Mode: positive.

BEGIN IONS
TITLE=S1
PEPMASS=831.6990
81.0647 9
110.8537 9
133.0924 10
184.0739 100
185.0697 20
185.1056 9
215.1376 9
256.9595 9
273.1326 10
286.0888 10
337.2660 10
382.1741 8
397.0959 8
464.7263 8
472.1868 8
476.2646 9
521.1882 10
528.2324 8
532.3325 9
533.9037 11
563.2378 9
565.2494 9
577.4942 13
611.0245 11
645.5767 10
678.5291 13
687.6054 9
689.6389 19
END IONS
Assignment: Tentative composition C47H96N2O7P+. RT 7.1 min.
Peak formulas, by exact mass: 577.4942: C33H70O5P+; 215.1376: C10H19N2O3+; 185.0697: C11H9N2O+

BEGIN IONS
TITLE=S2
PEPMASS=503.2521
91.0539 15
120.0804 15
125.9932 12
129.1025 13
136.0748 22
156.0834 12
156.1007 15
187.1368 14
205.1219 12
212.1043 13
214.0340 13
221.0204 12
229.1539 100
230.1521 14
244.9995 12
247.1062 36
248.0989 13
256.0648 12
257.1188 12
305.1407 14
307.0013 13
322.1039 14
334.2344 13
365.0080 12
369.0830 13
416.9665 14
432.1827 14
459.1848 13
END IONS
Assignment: Small ions: 120.0804 C8H10N+, 91.0539 C7H7+. Formula: undetermined. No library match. RT 3.8 min.

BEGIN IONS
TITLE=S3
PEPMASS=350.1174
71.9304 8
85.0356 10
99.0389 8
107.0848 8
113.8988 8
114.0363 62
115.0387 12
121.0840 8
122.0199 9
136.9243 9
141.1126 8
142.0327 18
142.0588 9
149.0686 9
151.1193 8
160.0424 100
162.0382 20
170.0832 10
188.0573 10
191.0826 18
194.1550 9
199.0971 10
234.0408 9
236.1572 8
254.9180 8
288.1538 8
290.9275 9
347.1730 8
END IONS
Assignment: [M+H]+ of C16H19N3O4S; probably Ampicillin, CC1(C)SC2C(NC(=O)C(N)c3ccccc3)C(=O)N2C1C(=O)O or a near isomer. RT 3.7 min.
Candidates for C16H19N3O4S [M+H]+, with the chance of each: Ampicillin, CC1(C)SC2C(NC(=O)C(N)c3ccccc3)C(=O)N2C1C(=O)O (32%); Penicillin T, CC1(C)SC2C(NC(=O)Cc3ccc(N)cc3)C(=O)N2C1C(=O)O (6%); not listed (62%)
Peak formulas, by exact mass: 199.0971: C10H15O4+; 191.0826: C7H15N2O2S+; 160.0424: C6H10NO2S+; 142.0327: C6H8NOS+; 114.0363: C5H8NS+; 107.0848: C8H11+

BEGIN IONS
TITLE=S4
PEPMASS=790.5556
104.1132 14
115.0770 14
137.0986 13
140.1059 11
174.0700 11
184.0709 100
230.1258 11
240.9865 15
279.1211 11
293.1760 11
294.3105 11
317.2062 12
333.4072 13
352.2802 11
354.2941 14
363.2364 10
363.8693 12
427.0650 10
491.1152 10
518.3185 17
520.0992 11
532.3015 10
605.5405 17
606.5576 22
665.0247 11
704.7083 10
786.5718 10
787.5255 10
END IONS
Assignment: Tentative composition C42H81NO10P+. A better scan would help confirm this. RT 6.7 min.

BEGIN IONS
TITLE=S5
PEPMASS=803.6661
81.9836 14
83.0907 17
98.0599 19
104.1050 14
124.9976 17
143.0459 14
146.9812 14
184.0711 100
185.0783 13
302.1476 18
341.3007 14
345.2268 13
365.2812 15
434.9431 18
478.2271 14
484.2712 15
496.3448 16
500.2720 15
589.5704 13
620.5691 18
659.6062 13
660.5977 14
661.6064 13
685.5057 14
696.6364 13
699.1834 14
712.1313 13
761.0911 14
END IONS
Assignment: Probably SM 40:0;O4, C45H93N2O8P, as [M+H-H2O]+. RT 6.8 min.

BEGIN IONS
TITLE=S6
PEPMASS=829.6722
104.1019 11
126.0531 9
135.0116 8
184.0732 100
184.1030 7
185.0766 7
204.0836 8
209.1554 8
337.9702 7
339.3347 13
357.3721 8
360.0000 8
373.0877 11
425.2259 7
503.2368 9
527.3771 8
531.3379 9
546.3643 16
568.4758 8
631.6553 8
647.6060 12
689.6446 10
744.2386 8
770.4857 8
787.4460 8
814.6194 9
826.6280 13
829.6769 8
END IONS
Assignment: Tentative composition C47H94N2O7P+. A better scan would help confirm this. RT 7.5 min.
Peak formulas, by exact mass: 829.6769: precursor; 527.3771: C25H56N2O7P+; 357.3721: C23H49O2+; 339.3347: C21H43N2O+; 126.0531: C6H8NO2+

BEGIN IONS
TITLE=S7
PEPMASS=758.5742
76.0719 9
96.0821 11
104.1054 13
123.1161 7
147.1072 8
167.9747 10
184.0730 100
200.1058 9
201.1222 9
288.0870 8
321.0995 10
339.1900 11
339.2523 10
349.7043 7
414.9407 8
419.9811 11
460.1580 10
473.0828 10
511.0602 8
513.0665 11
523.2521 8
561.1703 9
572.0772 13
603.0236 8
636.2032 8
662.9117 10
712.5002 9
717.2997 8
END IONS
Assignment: Lipid PC 34:2 (C42H80NO8P, [M+H]+); chains and positions are not fixed. A better scan would help confirm this. RT 6.6 min.
Peak formulas, by exact mass: 339.2523: C20H35O4+; 339.1900: C15H32O6P+; 200.1058: C13H14NO+; 123.1161: C9H15+; 104.1054: C5H14NO+

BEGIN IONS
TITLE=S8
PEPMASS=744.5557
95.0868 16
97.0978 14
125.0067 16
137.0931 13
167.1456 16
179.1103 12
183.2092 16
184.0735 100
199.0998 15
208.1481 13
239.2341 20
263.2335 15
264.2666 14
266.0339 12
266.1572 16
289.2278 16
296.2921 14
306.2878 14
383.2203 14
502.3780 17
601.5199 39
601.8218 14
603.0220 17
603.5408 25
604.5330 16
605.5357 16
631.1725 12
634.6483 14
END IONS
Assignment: Tentative composition C41H79NO8P+. RT 7.3 min.

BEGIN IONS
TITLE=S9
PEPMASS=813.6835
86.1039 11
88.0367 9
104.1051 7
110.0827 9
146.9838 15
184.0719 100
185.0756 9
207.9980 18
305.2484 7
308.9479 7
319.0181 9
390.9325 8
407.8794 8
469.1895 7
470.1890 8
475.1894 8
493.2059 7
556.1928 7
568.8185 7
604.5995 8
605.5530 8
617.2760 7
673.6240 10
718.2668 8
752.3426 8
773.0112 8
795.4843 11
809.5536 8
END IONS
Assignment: Ion C47H94N2O6P+, likely [M+H]+ of C47H93N2O6P; structure open. RT 7.1 min.
Peak formulas, by exact mass: 604.5995: C40H78NO2+; 305.2484: C20H33O2+; 207.9980: C5H7NO6P+; 146.9838: C4H4O4P+

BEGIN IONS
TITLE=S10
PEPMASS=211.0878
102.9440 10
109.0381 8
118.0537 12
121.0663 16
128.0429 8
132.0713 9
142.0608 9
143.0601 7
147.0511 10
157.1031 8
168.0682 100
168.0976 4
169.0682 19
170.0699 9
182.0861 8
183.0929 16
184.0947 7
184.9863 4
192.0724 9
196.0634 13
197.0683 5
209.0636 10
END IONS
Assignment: Ion C13H11N2O+, likely [M+H]+ of C13H10N2O; structure open. RT 2.7 min.
Candidates, with the chance of each: Pyocyanin, C[n+]1c2ccccc2nc2c([O-])cccc21 as [M+H]+ (39%); C[n+]1c2ccccc2nc2cc(O)ccc21 as [M]+ (5%); not listed (56%)
Peak formulas, by exact mass: 143.0601: C9H7N2+ loss of C4H4O; 109.0381: C5H5N2O+

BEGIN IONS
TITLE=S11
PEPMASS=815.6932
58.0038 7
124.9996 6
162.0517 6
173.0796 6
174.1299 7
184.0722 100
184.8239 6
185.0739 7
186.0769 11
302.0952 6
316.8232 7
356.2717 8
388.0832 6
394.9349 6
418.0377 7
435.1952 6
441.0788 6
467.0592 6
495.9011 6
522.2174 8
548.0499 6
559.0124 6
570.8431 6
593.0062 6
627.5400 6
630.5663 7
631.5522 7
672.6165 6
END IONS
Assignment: Ion C47H96N2O6P+, likely [M+H]+ of C47H95N2O6P; structure open. RT 7.0 min.
Peak formulas, by exact mass: 631.5522: C36H76N2O4P+; 124.9996: C2H6O4P+

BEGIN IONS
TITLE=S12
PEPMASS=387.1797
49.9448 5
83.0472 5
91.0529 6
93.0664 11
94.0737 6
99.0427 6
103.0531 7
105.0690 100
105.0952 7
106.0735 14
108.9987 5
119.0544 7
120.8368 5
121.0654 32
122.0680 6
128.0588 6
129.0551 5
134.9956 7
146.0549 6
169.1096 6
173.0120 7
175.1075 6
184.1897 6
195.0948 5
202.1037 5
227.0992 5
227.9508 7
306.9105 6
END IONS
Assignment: [M+H]+ of C22H26O6; best candidate, uncertain: Cc1ccc(C2OC3COC(c4ccc(C)cc4)OC3C(C(O)CO)O2)cc1. RT 5.7 min.
Candidates for C22H26O6 [M+H]+, with the chance of each: Cc1ccc(C2OC3COC(c4ccc(C)cc4)OC3C(C(O)CO)O2)cc1 (51%); Cc1ccc(C2OC3COC(c4ccccc4C)OC3C(C(O)CO)O2)cc1 (7%); Cc1cccc(C2OC3COC(c4cccc(C)c4)OC3C(C(O)CO)O2)c1 (4%); Cc1ccccc1C1OC2COC(c3ccccc3C)OC2C(C(O)CO)O1 (3%); not listed (35%)
Peak formulas, by exact mass: 129.0551: C6H9O3+; 121.0654: C8H9O+; 105.0690: C8H9+; 103.0531: C8H7+; 99.0427: C5H7O2+; 91.0529: C7H7+

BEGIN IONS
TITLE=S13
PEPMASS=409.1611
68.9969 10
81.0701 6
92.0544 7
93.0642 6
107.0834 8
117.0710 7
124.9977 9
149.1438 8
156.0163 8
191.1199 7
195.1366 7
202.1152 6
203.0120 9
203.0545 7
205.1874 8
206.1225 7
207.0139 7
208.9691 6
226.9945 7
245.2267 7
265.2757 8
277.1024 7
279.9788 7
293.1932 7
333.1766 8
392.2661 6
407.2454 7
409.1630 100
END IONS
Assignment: Tentative composition C22H26NaO6+. A better scan would help confirm this. RT 5.6 min.

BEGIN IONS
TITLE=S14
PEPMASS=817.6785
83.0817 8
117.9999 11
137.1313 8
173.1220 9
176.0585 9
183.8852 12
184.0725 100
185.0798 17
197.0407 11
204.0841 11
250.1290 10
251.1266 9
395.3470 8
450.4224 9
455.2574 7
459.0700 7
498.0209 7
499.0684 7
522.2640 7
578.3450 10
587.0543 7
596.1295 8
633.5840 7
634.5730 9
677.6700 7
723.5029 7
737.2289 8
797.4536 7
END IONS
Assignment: Tentatively the lipid PC O-38:2 (C46H90NO7P, [M+NH4]+). RT 6.6 min.
Peak formulas, by exact mass: 634.5730: C40H76NO4+; 633.5840: C41H77O4+; 251.1266: C14H19O4+; 185.0798: C9H13O4+; 137.1313: C10H17+

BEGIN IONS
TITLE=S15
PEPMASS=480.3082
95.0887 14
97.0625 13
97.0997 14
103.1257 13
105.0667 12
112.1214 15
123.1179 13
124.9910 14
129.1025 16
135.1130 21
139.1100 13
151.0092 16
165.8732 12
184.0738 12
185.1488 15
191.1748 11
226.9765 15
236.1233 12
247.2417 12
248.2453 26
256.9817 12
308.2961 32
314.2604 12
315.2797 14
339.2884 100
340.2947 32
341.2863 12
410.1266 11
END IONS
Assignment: Ion formula C23H47NO7P+; adduct and structure open. RT 6.8 min.

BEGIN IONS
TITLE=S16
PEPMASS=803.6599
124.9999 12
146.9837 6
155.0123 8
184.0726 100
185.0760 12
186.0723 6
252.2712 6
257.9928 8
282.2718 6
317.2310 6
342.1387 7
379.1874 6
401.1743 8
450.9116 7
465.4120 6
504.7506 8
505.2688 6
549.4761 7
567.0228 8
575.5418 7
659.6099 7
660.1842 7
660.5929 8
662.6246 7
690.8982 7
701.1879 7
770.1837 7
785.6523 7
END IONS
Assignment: Tentative composition C45H92N2O7P+. RT 7.2 min.
Peak formulas, by exact mass: 785.6523: C45H90N2O6P+ loss of H2O; 662.6246: C39H85NO4P+; 660.5929: C42H78NO4+; 575.5418: C38H71O3+; 549.4761: C30H66N2O4P+; 146.9837: C4H4O4P+; 124.9999: C2H6O4P+

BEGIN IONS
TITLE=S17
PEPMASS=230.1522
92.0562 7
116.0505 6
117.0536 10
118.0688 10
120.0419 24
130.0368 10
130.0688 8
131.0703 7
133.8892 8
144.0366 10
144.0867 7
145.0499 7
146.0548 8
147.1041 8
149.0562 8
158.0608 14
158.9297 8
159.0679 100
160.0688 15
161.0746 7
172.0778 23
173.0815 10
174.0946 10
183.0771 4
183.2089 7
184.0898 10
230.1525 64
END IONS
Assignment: Tentative composition C15H20NO+. Class: Quinolines and derivatives. RT 5.0 min.
Peak formulas, by exact mass: 230.1525: precursor; 158.0608: C10H8NO+ loss of C5H12; 116.0505: C8H6N+

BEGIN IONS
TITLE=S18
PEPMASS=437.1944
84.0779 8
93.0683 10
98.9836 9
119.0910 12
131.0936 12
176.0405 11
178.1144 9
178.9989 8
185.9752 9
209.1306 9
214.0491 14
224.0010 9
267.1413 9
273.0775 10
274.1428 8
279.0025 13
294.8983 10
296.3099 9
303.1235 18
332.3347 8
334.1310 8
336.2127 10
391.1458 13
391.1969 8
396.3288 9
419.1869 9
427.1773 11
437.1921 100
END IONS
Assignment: Tentative composition C24H30NaO6+. A better scan would help confirm this. RT 6.1 min.

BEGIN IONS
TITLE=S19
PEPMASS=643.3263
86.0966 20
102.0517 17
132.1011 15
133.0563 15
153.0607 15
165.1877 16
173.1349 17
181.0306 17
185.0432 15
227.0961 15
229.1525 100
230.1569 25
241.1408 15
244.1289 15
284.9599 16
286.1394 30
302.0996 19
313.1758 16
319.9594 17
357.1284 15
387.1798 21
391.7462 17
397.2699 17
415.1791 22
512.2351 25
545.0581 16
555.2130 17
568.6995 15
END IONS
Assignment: Ion C28H47N6O11+, likely [M+H]+ of C28H46N6O11; structure open. A better scan would help confirm this. RT 3.3 min.
Peak formulas, by exact mass: 357.1284: C15H21N2O8+; 286.1394: C12H20N3O5+; 244.1289: C10H18N3O4+; 227.0961: C5H15N4O6+; 185.0432: C8H9O5+; 132.1011: C6H14NO2+; 86.0966: C5H12N+

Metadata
Species named by the depositors: Homo sapiens
MS platform: maXis
Preparation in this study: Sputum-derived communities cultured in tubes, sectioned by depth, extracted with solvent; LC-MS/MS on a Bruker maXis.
Material: sputum culture section
Data set: 3D WinCF Tubes
Tags: cystic fibrosis
MassIVE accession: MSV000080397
